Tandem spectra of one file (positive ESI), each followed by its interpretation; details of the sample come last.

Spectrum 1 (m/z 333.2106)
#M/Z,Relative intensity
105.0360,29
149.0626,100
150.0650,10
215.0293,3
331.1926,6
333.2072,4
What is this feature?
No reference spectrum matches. Formula candidates: C17H33O4S+ (53% of fragment height). Retention time: 5.9 min.

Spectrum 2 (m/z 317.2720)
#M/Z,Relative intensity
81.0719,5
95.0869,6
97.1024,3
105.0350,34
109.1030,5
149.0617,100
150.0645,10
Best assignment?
Likely formula C18H36O4 ([M+H]+, ion C18H37O4+). Much of the strong signal is not assigned to this ion. Retention time: 6.2 min.

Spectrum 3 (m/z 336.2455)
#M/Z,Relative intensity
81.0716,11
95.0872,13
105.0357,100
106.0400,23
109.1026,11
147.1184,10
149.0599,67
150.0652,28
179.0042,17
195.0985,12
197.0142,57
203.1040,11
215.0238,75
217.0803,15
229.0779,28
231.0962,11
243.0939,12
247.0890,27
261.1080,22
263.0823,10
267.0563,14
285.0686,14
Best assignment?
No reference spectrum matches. No confident formula. Small ions: 109.1026 C8H13+, 95.0872 C7H11+, 81.0716 C6H9+. Retention time: 6.2 min.

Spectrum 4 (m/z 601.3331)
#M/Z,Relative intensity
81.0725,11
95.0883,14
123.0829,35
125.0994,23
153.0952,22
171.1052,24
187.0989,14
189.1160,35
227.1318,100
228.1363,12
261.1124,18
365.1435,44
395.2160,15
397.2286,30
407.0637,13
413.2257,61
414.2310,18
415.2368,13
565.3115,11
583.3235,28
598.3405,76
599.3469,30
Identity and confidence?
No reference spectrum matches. No confident formula. Precursor loses H2O to 583.3235, 2 H2O to 565.3115. Retention time: 5.7 min.

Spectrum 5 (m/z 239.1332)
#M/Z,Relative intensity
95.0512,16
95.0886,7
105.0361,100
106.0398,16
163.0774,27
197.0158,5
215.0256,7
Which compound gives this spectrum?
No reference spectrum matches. Formula candidates: C10H23O4S+ (75% of fragment height). Retention time: 5.7 min.

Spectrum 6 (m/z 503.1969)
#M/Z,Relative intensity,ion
105.0350,16,C7H5O+
149.0615,100,C9H9O2+
150.0649,12,
193.0882,4,C11H13O3+
282.0875,6,
361.2796,7,
373.2292,5,
501.3382,5,
Best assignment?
Best ion formula, uncertain: C26H31O10+. A better scan would help confirm this. Retention time: 6.2 min.
Ranked candidates for C26H30O10 [M+H]+: 10% O=C(CCC(=O)OCCOCCOC(=O)c1ccccc1)OCCOCCOC(=O)c1ccccc1 (in silico); 90% not listed

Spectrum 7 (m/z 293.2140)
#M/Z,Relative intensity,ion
79.0567,8,
81.0350,10,C5H5O+
81.0722,11,
95.0507,52,C6H7O+
95.0879,8,
105.0712,10,C8H9+
107.0901,13,
119.0872,12,C9H11+
121.0682,11,
131.0872,9,C10H11+
133.1037,15,
145.1024,11,C11H13+
147.1210,10,
149.0994,16,
151.1134,100,C10H15O+
152.1160,11,
159.1189,8,C12H15+
163.1136,12,C11H15O+
177.1281,12,C12H17O+
197.0157,9,
247.2082,8,C17H27O+
293.2139,89,precursor
What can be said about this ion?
Composition C18H29O3+; not identified further. A better scan would help confirm this. Retention time: 6.3 min.

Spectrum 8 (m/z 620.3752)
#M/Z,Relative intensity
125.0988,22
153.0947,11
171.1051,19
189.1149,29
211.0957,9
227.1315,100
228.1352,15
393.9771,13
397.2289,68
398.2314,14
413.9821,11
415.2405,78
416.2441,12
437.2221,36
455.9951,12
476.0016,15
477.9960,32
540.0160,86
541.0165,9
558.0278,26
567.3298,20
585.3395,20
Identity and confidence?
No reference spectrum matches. No confident formula. Precursor loses H2O + NH3 to 585.3395. Retention time: 5.8 min.

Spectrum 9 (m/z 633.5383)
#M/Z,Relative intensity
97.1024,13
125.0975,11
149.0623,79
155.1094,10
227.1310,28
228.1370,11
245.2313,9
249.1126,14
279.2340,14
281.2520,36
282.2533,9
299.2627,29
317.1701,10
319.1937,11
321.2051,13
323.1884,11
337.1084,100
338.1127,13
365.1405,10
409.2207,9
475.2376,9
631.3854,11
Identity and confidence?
Best ion formula, uncertain: C36H73O8+. A better scan would help confirm this. Retention time: 6.1 min.

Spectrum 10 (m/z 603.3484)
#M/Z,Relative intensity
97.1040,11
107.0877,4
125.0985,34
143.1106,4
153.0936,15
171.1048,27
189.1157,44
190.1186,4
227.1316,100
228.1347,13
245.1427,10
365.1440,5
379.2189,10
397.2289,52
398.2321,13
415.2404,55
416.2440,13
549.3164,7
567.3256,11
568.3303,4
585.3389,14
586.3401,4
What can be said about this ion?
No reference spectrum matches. No confident formula. Precursor loses H2O to 585.3389, 2 H2O to 567.3256. Retention time: 5.8 min.

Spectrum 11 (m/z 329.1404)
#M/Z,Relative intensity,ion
105.0351,21,C7H5O+
119.0493,21,C8H7O+
149.0614,100,C9H9O2+
150.0658,3,
163.0759,30,C10H11O2+
Identity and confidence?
[M+H]+ of C19H20O5; best candidate, uncertain: 2-(2-benzoyloxyethoxy)ethyl 4-methylbenzoate, Cc1ccc(C(=O)OCCOCCOC(=O)c2ccccc2)cc1. Class: Benzene and substituted derivatives. Retention time: 6.4 min.
Ranked candidates for C19H20O5 [M+H]+: 60% 2-(2-benzoyloxyethoxy)ethyl 4-methylbenzoate, Cc1ccc(C(=O)OCCOCCOC(=O)c2ccccc2)cc1; 40% not listed

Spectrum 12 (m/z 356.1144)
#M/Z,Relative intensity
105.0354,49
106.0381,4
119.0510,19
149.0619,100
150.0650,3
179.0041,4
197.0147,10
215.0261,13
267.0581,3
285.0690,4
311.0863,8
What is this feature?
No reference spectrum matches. Formula candidates: C18H19N3O3P+ (94% of fragment height). Retention time: 6.1 min.

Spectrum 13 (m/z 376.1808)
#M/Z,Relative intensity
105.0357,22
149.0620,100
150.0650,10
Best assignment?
Best ion formula, uncertain: C20H26NO6+. A better scan would help confirm this. Much of the strong signal is not assigned to this ion. Retention time: 6.1 min.

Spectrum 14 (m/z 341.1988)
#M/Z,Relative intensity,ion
79.0554,4,C6H7+
81.0727,3,
93.0705,5,C7H9+
95.0881,4,
105.0354,100,C7H5O+
106.0367,5,
119.0899,5,
121.1052,4,
133.0637,3,
133.1040,5,
137.0967,5,C9H13O+
143.0874,4,
149.0614,4,C9H9O2+
163.0786,83,
164.0819,5,
183.1046,3,
247.0875,7,
285.1505,3,
341.1985,14,precursor
Best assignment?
Best ion formula, uncertain: C18H29O6+. This spectrum alone may not be enough to confirm it. Retention time: 5.9 min.
Ranked candidates for C18H28O6 [M+H]+: 10% CC(C)(C)c1cc(CCC(=O)OCC(CO)(CO)CO)ccc1O (in silico); 90% not listed

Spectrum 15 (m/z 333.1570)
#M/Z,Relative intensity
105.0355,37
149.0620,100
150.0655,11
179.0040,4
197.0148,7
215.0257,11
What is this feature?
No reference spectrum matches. Formula candidates: C14H26N2O5P+ (71% of fragment height). Retention time: 6.1 min.

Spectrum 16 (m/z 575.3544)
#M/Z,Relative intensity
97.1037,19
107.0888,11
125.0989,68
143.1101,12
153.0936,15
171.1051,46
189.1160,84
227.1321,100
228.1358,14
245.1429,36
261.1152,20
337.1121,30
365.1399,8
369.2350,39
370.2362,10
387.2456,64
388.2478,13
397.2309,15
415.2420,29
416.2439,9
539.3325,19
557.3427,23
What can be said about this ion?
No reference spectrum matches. No confident formula. Precursor loses H2O to 557.3427, 2 H2O to 539.3325. Retention time: 5.7 min.

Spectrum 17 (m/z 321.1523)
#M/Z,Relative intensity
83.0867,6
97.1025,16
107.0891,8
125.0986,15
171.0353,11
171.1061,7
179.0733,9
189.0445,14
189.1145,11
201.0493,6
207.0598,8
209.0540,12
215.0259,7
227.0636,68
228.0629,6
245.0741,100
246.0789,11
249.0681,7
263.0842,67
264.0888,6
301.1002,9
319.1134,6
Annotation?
Likely metal adduct ion. Retention time: 5.8 min.

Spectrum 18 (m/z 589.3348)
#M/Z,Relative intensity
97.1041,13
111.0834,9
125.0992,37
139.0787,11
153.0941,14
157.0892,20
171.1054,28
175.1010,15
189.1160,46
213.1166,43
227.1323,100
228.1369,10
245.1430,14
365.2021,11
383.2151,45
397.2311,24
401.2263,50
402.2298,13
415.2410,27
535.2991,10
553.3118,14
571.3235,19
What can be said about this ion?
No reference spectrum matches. No confident formula. Precursor loses H2O to 571.3235, 2 H2O to 553.3118. Retention time: 5.7 min.

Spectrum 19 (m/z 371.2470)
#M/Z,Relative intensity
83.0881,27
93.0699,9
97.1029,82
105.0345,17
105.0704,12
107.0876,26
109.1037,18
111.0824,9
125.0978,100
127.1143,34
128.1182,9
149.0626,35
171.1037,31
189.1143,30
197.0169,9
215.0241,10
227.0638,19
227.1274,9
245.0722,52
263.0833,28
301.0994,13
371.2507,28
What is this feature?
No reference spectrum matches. No confident formula. Small ions: 111.0824 C7H11O+, 107.0876 C8H11+, 97.1029 C7H13+. Retention time: 6.2 min.

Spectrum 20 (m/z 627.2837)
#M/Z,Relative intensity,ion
171.1037,3,C9H15O3+
213.1167,18,
227.1321,34,
228.1369,5,
231.0615,3,C8H16KO5+
245.0754,12,C16H14K+
249.0709,4,
263.0865,18,
287.0878,4,
301.1022,6,
401.1542,7,C17H30KO8+
415.1718,4,C18H32KO8+
439.1746,43,C20H32KO8+
440.1796,10,
453.1906,28,C21H34KO8+
454.1936,7,
457.1832,42,C20H34KO9+
458.1849,10,
471.2015,15,
624.0459,12,
625.3366,6,
627.2824,100,precursor
What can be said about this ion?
Best ion formula, uncertain: C29H48KO12+. This ion alone may not settle the call. Retention time: 5.6 min.

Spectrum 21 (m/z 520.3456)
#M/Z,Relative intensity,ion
125.0015,3,
149.0618,15,C9H9O2+
184.0755,100,
185.0786,6,
Best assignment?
Likely formula C26H50NO7P ([M+H]+, ion C26H51NO7P+). Class: Glycerophospholipids. Retention time: 6.2 min.

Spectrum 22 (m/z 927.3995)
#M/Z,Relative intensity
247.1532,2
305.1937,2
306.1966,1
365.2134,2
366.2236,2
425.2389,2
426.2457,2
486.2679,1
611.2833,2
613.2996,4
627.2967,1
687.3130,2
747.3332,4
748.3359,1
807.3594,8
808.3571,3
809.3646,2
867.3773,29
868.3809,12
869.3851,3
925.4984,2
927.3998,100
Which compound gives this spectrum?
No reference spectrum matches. No confident formula. Precursor loses C2H4O2 to 867.3773, C6H12O6 to 747.3332. Retention time: 5.9 min.

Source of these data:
Organism: Homo sapiens
MS platform: maXis
Preparation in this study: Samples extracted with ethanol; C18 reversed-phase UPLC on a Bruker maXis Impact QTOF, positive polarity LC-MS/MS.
Clinical group: healthy late preterm infant
Material: oral cavity swab
Method: C18 RP-UPLC maXis Impact positive mode
